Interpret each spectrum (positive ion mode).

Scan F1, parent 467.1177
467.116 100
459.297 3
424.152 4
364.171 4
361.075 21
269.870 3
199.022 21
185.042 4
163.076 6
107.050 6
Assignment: Tentative composition C19H24NaO12+. Elutes at 2.3 min.
Peak formulas, by exact mass: 467.116 C19H24NaO12+ (precursor); 361.075 C12H18NaO11+; 199.022 C6H8NaO6+; 185.042 C6H10NaO5+; 163.076 C10H11O2+; 107.050 C7H7O+

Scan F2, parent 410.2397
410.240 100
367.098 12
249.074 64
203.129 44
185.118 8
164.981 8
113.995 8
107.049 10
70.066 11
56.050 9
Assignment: Small ions: 107.049 C7H7O+, 70.066 C4H8N+. No confident formula. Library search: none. Elutes at 2.3 min.

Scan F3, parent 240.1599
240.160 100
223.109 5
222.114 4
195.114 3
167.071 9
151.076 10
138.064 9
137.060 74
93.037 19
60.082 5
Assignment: Tentative composition C13H22NO3+. Elutes at 2.3 min.
Peak formulas, by exact mass: 240.160 C13H22NO3+ (precursor); 167.071 C9H11O3+; 151.076 C9H11O2+; 137.060 C8H9O2+; 60.082 C3H10N+

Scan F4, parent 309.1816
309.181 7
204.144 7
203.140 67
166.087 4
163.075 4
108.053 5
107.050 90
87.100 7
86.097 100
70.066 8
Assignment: C16H25N2O4+; most likely C16H24N2O4 as [M+H]+. No structure assigned. Elutes at 2.3 min.
Peak formulas, by exact mass: 309.181 C16H25N2O4+ (precursor); 203.140 C9H19N2O3+; 163.075 C10H11O2+; 107.050 C7H7O+; 86.097 C5H12N+; 70.066 C4H8N+

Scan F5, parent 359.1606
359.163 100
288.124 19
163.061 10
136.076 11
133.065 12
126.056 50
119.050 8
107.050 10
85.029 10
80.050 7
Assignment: Candidate ion formulas, none certain: C19H23N2O5+ (89% of fragment height). The first would be C19H22N2O5 as [M+H]+. Assuming C19H23N2O5+: main product ions: 288.124 C16H18NO4+, 163.061 C6H11O5+, 136.076 C8H10NO+, 133.065 C9H9O+, 126.056 C6H8NO2+, 119.050 C8H7O+, 107.050 C7H7O+, 85.029 C4H5O2+, 80.050 C5H6N+. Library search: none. Elutes at 2.3 min.

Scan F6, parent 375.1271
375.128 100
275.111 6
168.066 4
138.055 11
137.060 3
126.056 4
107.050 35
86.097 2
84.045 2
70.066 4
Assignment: Small ions: 168.066 C8H10NO3+, 138.055 C7H8NO2+, 126.056 C6H8NO2+, 107.050 C7H7O+, 86.097 C5H12N+, 84.045 C4H6NO+, 70.066 C4H8N+. No confident formula. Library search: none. Elutes at 2.3 min.

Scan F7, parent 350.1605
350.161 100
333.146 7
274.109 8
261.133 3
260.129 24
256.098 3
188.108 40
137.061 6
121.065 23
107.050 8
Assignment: Losses from the precursor: C6H10O5 to 188.108. Candidate ion formulas, none certain: C18H24NO6+ (72% of fragment height). Assuming C18H24NO6+: main product ions: 274.109 C15H16NO4+, 260.129 C15H18NO3+, 256.098 C15H14NO3+, 188.108 C12H14NO+, 137.061 C8H9O2+, 121.065 C8H9O+, 107.050 C7H7O+. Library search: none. Elutes at 2.3 min.

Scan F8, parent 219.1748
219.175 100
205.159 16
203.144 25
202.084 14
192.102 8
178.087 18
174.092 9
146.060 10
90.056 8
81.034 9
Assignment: Composition C15H23O+; not identified further. Elutes at 2.4 min.

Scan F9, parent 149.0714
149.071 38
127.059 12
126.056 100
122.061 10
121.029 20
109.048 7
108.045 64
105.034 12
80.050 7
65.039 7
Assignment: Tentative composition C8H9N2O+. Elutes at 2.4 min.

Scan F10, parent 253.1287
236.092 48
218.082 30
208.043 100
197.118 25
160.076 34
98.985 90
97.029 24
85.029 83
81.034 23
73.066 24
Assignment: Losses from the precursor: C6H12O6 to 73.066. Small ions: 73.066 C4H9O+. No confident formula. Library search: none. Elutes at 2.4 min.

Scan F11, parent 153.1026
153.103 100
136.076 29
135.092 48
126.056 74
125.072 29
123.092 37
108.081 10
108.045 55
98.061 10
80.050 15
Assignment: C8H13N2O+; most likely C8H12N2O as [M+H]+. No structure assigned. Elutes at 2.4 min.
Peak formulas, by exact mass: 153.103 C8H13N2O+ (precursor); 136.076 C8H10NO+; 135.092 C8H11N2+; 125.072 C6H9N2O+; 123.092 C7H11N2+; 108.081 C7H10N+; 108.045 C6H6NO+; 98.061 C5H8NO+; 80.050 C5H6N+

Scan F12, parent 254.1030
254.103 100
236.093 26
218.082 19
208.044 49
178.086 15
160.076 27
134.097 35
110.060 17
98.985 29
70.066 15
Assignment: Composition C12H16NO5+; not identified further. Elutes at 2.4 min.
Peak formulas, by exact mass: 254.103 C12H16NO5+ (precursor); 236.093 C12H14NO4+; 218.082 C12H12NO3+; 178.086 C10H12NO2+; 160.076 C10H10NO+; 134.097 C9H12N+; 110.060 C6H8NO+; 70.066 C4H8N+

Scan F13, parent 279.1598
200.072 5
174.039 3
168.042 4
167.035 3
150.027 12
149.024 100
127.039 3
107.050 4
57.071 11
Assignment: C16H23O4+; most likely C16H22O4 as [M+H]+. No structure assigned. Likely class: Benzene and substituted derivatives. Elutes at 2.4 min.
Peak formulas, by exact mass: 149.024 C8H5O3+; 57.071 C4H9+
Candidates for C16H22O4 [M+H]+, with the chance of each: Dibutyl phthalate, CCCCOC(=O)c1ccccc1C(=O)OCCCC, p=0.30; Diisobutyl phthalate, CC(C)COC(=O)c1ccccc1C(=O)OCC(C)C, p=0.09; not listed, p=0.61

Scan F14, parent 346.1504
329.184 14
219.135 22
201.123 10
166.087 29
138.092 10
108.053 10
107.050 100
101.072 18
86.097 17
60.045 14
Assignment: Tentative composition C15H24NO8+. Elutes at 2.4 min.
Peak formulas, by exact mass: 166.087 C9H12NO2+; 107.050 C7H7O+

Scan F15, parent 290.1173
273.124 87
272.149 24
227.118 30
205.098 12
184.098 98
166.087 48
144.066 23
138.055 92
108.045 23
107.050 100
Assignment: Small ions: 166.087 C9H12NO2+, 138.055 C7H8NO2+, 108.045 C6H6NO+, 107.050 C7H7O+. Candidate ion formulas, none certain: C11H20N3O4S+ (62% of fragment height). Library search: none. Elutes at 2.4 min.

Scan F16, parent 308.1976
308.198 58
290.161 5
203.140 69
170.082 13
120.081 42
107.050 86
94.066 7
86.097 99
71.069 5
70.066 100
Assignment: Tentative composition C16H26N3O3+. Elutes at 2.4 min.
Peak formulas, by exact mass: 308.198 C16H26N3O3+ (precursor); 203.140 C9H19N2O3+; 170.082 C8H12NO3+; 120.081 C8H10N+; 107.050 C7H7O+; 94.066 C6H8N+; 86.097 C5H12N+; 70.066 C4H8N+

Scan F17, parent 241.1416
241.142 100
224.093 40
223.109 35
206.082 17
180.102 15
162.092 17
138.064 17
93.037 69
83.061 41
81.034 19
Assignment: Small ions: 83.061 C4H7N2+. No confident formula. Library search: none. Elutes at 2.4 min.

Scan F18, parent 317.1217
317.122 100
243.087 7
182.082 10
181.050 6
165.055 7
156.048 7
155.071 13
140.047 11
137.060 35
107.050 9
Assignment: Small ions: 155.071 C8H11O3+, 107.050 C7H7O+. Candidate ion formulas, none certain: C12H22NaO8+ (64% of fragment height). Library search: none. Elutes at 2.4 min.

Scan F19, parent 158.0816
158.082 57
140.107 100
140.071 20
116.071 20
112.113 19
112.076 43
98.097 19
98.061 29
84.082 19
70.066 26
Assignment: C7H12NO3+; most likely C7H11NO3 as [M+H]+. No structure assigned. Elutes at 2.4 min.
Peak formulas, by exact mass: 158.082 C7H12NO3+ (precursor); 140.071 C7H10NO2+; 116.071 C5H10NO2+; 112.076 C6H10NO+; 98.061 C5H8NO+; 84.082 C5H10N+; 70.066 C4H8N+

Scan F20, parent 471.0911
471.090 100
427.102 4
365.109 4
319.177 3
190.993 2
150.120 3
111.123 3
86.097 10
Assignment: Losses from the precursor: CO2 to 427.102. Small ions: 86.097 C5H12N+. No confident formula. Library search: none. Elutes at 2.5 min.

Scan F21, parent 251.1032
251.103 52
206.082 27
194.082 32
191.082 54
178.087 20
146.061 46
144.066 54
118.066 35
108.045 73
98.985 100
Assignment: Tentative composition C12H15N2O4+. Elutes at 2.5 min.
Peak formulas, by exact mass: 251.103 C12H15N2O4+ (precursor); 206.082 C11H12NO3+; 194.082 C10H12NO3+; 191.082 C10H11N2O2+; 178.087 C10H12NO2+; 146.061 C9H8NO+; 144.066 C6H10NO3+; 118.066 C8H8N+; 108.045 C6H6NO+

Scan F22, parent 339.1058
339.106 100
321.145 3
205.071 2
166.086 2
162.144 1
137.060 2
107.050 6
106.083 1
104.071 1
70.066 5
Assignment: Small ions: 107.050 C7H7O+, 104.071 C4H10NO2+, 70.066 C4H8N+. No confident formula. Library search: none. Elutes at 2.5 min.

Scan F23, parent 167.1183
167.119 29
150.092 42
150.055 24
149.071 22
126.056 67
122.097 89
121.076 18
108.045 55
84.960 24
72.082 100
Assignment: C9H15N2O+; most likely C9H14N2O as [M+H]+. No structure assigned. Elutes at 2.5 min.
Peak formulas, by exact mass: 167.119 C9H15N2O+ (precursor); 150.092 C9H12NO+; 122.097 C8H12N+; 121.076 C7H9N2+; 108.045 C6H6NO+; 72.082 C4H10N+

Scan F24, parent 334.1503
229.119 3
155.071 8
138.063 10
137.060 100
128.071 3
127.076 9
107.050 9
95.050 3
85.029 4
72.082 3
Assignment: [M+NH4]+ of C14H20O8; probably 2-Hydroxy-4-(2-hydroxyethyl)phenyl-beta-D-glucopyranoside, OCCc1ccc(OC2OC(CO)C(O)C(O)C2O)c(O)c1 or a near isomer. Elutes at 2.5 min.
Peak formulas, by exact mass: 155.071 C8H11O3+; 137.060 C8H9O2+; 127.076 C7H11O2+; 107.050 C7H7O+
Candidates for C14H20O8 [M+NH4]+, with the chance of each: 2-Hydroxy-4-(2-hydroxyethyl)phenyl-beta-D-glucopyranoside, OCCc1ccc(OC2OC(CO)C(O)C(O)C2O)c(O)c1, p=0.08; Hydroxytyrosol 1-O-glucoside, OCC1OC(OCCc2ccc(O)c(O)c2)C(O)C(O)C1O, p=0.08; Cimidahurinine, OCCc1ccc(O)c(OC2OC(CO)C(O)C(O)C2O)c1, p=0.05; not listed, p=0.79

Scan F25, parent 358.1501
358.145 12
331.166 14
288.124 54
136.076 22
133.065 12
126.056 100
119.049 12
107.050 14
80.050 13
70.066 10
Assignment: Tentative composition C16H24NO8+. Elutes at 2.5 min.
Peak formulas, by exact mass: 136.076 C8H10NO+; 133.065 C9H9O+; 126.056 C6H8NO2+; 119.049 C8H7O+; 107.050 C7H7O+; 80.050 C5H6N+; 70.066 C4H8N+
Candidates for C16H23NO8 [M+H]+, with the chance of each: Bakankoside, C=CC1C(OC2OC(CO)C(O)C(O)C2O)OC=C2C(=O)NCCC21, p=0.18; not listed, p=0.82

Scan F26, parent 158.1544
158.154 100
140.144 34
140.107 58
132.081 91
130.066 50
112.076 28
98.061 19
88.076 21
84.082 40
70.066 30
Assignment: C9H20NO+; most likely C9H19NO as [M+H]+. No structure assigned. Elutes at 2.6 min.

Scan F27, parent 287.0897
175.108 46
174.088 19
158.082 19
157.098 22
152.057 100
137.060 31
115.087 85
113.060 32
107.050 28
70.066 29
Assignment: Small ions: 174.088 C6H12N3O3+, 158.082 C7H12NO3+, 157.098 C7H13N2O2+, 115.087 C5H11N2O+, 113.060 C6H9O2+, 107.050 C7H7O+, 70.066 C4H8N+. No confident formula. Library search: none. Elutes at 2.6 min.

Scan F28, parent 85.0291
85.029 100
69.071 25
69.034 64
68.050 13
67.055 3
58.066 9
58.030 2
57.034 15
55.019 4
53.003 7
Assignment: Tentative composition C4H5O2+. Elutes at 2.6 min.

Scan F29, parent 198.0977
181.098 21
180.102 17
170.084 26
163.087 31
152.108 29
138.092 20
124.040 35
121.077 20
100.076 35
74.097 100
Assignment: Tentative composition C6H16NO6+. Elutes at 2.6 min.

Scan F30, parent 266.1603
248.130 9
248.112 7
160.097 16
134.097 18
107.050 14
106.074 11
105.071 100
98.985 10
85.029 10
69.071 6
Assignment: Tentative composition C11H24NO6+. Elutes at 2.6 min.
Peak formulas, by exact mass: 160.097 C7H14NO3+; 107.050 C7H7O+; 105.071 C8H9+; 85.029 C4H5O2+; 69.071 C5H9+

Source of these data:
Species: Cyrtopodium glutiniferum
Mass spectrometer: Q Exactive Plus
Preparation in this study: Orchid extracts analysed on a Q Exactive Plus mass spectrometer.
Study design: Extracts of the orchid Cyrtopodium glutiniferum from the Brazilian Atlantic Forest were profiled by LC-MS for bioprospecting of potentially therapeutic compounds. Runs come from two sample groups, each with three samples injected in triplicate.
Study: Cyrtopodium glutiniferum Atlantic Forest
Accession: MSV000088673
